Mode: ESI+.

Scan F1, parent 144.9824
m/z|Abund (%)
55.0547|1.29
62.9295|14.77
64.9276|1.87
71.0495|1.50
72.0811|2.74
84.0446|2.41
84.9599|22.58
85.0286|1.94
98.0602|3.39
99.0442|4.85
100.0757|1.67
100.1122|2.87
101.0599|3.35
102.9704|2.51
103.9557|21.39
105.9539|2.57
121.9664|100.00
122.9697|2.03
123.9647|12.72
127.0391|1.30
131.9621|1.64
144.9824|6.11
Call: Reads as inorganic or metal-containing ion. Estimated probability 0.80. Elutes at 1.3 min.

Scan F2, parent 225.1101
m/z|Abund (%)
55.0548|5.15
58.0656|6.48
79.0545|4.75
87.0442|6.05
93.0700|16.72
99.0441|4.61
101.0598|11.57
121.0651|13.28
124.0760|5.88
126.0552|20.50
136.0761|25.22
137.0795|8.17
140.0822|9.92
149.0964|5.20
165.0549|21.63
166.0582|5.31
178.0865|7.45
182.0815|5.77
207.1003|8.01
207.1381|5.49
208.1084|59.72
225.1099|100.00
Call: C10H18NaO4+; most likely C10H18O4 as [M+Na]+. No structure assigned. Estimated probability 0.73. Elutes at 1.3 min.
Peaks:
  m/z 55.0548 C4H7+
  m/z 79.0545 C6H7+
  m/z 87.0442 C4H7O2+
  m/z 93.0700 C7H9+
  m/z 99.0441 C5H7O2+
  m/z 101.0598 C5H9O2+
  m/z 121.0651 C8H9O+
  m/z 149.0964 C10H13O+ (H5NaO3 lost)
  m/z 207.1003 C10H16NaO3+ (H2O lost)
  m/z 225.1099 precursor

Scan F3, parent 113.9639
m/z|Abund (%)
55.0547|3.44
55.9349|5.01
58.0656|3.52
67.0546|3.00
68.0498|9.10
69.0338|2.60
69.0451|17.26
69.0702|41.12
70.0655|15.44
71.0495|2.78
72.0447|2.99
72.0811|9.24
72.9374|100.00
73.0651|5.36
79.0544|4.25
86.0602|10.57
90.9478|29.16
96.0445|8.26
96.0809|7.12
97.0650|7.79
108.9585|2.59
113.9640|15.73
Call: Probably not a sample metabolite as such: iron adduct ion, FeC2H4NO+. Estimated probability 0.97. Elutes at 1.3 min.

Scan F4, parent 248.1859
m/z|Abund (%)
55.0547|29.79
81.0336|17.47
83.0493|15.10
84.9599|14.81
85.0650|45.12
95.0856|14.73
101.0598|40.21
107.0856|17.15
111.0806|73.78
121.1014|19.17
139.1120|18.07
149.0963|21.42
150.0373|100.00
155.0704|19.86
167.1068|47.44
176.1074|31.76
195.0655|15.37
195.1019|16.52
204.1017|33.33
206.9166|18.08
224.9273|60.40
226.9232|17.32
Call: C12H26NO4+; most likely C12H22O4 as [M+NH4]+. No structure assigned. Estimated probability 0.79. Elutes at 1.3 min.
Peaks:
  m/z 55.0547 C4H7+
  m/z 81.0336 C5H5O+
  m/z 83.0493 C5H7O+
  m/z 85.0650 C5H9O+
  m/z 95.0856 C7H11+
  m/z 101.0598 C5H9O2+
  m/z 107.0856 C8H11+
  m/z 111.0806 C7H11O+
  m/z 121.1014 C9H13+
  m/z 139.1120 C9H15O+
  m/z 149.0963 C10H13O+ (C2H13NO3 lost)
  m/z 167.1068 C10H15O2+ (C2H11NO2 lost)

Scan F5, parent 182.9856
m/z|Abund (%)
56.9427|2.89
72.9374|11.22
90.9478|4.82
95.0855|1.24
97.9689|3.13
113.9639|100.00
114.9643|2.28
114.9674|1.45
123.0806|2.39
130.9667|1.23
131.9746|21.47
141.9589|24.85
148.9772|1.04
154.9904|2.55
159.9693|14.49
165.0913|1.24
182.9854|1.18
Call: Reads as inorganic or metal-containing ion. Estimated probability 0.80. Elutes at 1.4 min.

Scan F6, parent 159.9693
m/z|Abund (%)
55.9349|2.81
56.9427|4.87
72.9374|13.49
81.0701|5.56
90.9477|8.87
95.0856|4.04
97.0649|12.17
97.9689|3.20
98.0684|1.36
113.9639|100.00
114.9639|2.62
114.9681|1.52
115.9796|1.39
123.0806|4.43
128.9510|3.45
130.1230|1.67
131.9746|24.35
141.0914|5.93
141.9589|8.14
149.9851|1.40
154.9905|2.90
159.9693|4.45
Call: Reads as inorganic or metal-containing ion. Estimated probability 0.80. Elutes at 1.4 min.

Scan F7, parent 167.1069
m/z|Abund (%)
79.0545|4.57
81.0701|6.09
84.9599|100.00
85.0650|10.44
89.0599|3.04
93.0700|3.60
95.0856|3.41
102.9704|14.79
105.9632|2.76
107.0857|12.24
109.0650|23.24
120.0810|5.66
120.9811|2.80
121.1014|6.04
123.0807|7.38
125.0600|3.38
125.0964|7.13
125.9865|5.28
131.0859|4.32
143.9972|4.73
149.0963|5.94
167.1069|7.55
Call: C10H15O2+; most likely C10H14O2 as [M+H]+. No structure assigned. Some main peaks are unassigned, so the spectrum may be mixed. Elutes at 1.4 min.

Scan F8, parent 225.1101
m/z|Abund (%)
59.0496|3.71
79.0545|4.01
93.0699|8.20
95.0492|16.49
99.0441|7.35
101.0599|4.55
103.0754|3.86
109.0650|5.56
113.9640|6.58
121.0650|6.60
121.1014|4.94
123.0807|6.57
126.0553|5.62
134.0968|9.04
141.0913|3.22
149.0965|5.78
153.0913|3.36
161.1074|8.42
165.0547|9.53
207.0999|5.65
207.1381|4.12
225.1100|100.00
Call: C10H18NaO4+; most likely C10H18O4 as [M+Na]+. No structure assigned. Estimated probability 0.82. Elutes at 1.5 min.
Peaks:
  m/z 59.0496 C3H7O+
  m/z 79.0545 C6H7+
  m/z 93.0699 C7H9+
  m/z 95.0492 C6H7O+
  m/z 99.0441 C5H7O2+
  m/z 101.0599 C5H9O2+
  m/z 103.0754 C5H11O2+
  m/z 109.0650 C7H9O+
  m/z 121.0650 C8H9O+
  m/z 121.1014 C9H13+
  m/z 123.0807 C8H11O+
  m/z 141.0913 C8H13O2+ (C2H5NaO2 lost)
  m/z 149.0965 C10H13O+ (H5NaO3 lost)
  m/z 153.0913 C9H13O2+ (CH5NaO2 lost)
  m/z 207.0999 C10H16NaO3+ (H2O lost)
  m/z 225.1100 precursor

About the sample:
Species: Homo sapiens
Acquired on: Q Exactive
Study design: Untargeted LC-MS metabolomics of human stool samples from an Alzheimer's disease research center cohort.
This injection: material: stool
Dataset: U19 Stanford ADRC Samples
Tags: metabolomics, stool samples
MassIVE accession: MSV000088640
